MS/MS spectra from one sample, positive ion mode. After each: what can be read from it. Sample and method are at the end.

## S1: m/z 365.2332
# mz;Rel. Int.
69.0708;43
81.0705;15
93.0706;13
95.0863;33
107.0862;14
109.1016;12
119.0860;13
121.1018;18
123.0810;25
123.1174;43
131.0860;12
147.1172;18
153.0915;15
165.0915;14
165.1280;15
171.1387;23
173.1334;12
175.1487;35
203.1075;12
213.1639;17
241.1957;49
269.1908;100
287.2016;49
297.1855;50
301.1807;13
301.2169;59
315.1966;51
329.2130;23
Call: Mass differences fit 2 H2O to 329.2130, CH2O2 + H2O to 301.2169. Likely formula C21H32O5 ([M+H]+, ion C21H33O5+). Retention 14.9 min.

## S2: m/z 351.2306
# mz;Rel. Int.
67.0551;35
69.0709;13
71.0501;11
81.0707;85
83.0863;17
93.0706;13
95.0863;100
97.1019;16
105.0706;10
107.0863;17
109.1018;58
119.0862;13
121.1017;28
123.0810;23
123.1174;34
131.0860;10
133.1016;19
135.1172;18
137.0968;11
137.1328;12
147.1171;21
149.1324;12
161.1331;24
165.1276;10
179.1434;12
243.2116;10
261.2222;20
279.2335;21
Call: Fragments with one fitting formula: 109.1018 C8H13+, 95.0863 C7H11+, 81.0707 C6H9+. Candidate ion formulas, none certain: C24H31O2+, score 0.37. Retention 14.9 min.

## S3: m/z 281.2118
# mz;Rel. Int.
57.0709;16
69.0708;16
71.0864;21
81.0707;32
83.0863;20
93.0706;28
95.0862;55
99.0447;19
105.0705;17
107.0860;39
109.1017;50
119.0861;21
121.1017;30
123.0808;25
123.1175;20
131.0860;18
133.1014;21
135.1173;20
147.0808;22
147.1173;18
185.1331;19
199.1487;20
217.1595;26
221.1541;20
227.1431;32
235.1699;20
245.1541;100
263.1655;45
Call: Mass differences fit C2H6O to 235.1699. Composition C17H29O3+; not identified further. Retention 14.9 min.

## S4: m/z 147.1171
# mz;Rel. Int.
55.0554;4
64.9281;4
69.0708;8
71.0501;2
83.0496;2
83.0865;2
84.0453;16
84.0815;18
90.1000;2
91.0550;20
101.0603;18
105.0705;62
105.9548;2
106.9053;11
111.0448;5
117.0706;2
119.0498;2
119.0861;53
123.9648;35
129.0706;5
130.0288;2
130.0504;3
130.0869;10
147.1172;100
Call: Mass differences fit C2H4 to 119.0861, C3H6 to 105.0705, C4H8 to 91.0550, C6H6 to 69.0708. Fragments with one fitting formula: 119.0861 C9H11+, 105.0705 C8H9+, 91.0550 C7H7+. Retention 14.9 min.

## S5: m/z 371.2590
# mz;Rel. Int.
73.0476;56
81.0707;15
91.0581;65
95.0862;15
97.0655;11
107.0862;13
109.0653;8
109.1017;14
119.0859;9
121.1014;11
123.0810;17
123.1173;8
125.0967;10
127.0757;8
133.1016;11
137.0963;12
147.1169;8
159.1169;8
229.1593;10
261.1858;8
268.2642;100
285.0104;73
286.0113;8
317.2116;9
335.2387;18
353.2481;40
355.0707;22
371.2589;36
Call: Mass differences fit 2 H2O to 335.2387. Likely formula C24H38O5 ([M+H-2H2O]+, ion C24H35O3+). Much of the strong signal is not assigned to this ion. Retention 14.9 min.

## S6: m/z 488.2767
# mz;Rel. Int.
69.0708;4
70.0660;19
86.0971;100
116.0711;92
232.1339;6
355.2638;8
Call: Likely formula C26H37N3O6 ([M+H]+, ion C26H38N3O6+). Retention 14.9 min.
Chance of each structure for C26H37N3O6 [M+H]+: CCC(C)C(NC(=O)C(=O)Cc1ccccc1)C(=O)NC(C(=O)N1CCCC1C(=O)O)C(C)CC (in silico) 0.09; CCC(C)C(NC(=O)C(CC(C)C)NC(=O)C(=O)Cc1ccccc1)C(=O)N1CCCC1C(=O)O (in silico) 0.03; none of these 0.88

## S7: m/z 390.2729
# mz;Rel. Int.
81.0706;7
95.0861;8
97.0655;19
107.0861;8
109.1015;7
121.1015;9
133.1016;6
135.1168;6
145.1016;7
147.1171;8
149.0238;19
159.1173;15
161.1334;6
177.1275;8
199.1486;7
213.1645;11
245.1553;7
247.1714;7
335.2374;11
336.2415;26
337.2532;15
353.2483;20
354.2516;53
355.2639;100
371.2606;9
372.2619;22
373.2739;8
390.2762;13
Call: Mass differences fit 2 H2O to 354.2516, 3 H2O to 336.2415. Tentative composition C24H37O4+. The selected precursor is its M+1 isotope peak. Retention 15.0 min.

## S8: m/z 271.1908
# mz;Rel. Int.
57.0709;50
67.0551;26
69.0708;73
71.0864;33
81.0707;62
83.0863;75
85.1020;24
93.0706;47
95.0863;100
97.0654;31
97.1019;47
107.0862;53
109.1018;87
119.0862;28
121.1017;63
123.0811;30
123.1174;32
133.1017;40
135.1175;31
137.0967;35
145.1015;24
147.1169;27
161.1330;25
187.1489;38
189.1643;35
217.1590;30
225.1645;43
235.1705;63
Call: Mass differences fit 2 H2O to 235.1705, 3 H2O to 217.1590. A weak lead: FA 15:2;O2, C15H26O4, [M+H]+. Retention 15.0 min.

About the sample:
Species: Mus musculus
MS platform: Q-Exactive
Study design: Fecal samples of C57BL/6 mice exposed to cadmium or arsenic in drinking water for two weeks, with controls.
Run details: material: feces; time: 2 weeks exposure; medium: drinking water; method: nanoLC Q-Exactive positive DDA; strain: C57BL/6
Study: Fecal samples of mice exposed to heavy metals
Tags: C57BL/6, heavy metal exposure, gut microbiome, gut metabolites
Repository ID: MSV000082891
